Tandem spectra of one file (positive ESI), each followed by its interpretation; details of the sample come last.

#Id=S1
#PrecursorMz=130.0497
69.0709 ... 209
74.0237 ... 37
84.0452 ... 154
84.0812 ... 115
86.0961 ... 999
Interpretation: Best ion formula, uncertain: C5H8NO3+. Some main peaks are unassigned, so the spectrum may be mixed. Retention time: 0.4 min.

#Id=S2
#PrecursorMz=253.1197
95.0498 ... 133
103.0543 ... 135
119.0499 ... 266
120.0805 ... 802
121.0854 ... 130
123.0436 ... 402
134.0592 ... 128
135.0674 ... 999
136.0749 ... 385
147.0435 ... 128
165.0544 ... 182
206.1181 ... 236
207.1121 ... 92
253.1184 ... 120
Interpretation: Fragments with one fitting formula: 120.0805 C8H10N+, 103.0543 C8H7+. Commonly read as 120.0805 (phenylalanine immonium), though other structures fit. Retention time: 0.5 min.

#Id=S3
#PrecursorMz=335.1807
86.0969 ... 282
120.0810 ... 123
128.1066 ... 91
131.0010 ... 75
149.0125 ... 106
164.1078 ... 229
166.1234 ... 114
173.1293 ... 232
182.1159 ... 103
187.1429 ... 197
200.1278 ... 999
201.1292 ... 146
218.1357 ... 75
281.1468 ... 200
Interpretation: Formula candidates: C14H27N2O7+ (49% of fragment height). Top candidate: [M+H]+ of C14H26N2O7. Assuming C14H27N2O7+: fragment formulas: 200.1278 C10H18NO3+, 187.1429 C9H19N2O2+, 166.1234 C10H16NO+, 164.1078 C10H14NO+, 128.1066 C7H14NO+, 120.0810 C8H10N+, 86.0969 C5H12N+. Retention time: 0.5 min.

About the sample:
Source: Malus domestica
MS platform: maXis
Study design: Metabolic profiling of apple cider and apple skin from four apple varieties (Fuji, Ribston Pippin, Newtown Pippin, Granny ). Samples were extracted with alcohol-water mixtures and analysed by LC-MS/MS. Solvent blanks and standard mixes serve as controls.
Material: apple cider
Strain: Granny
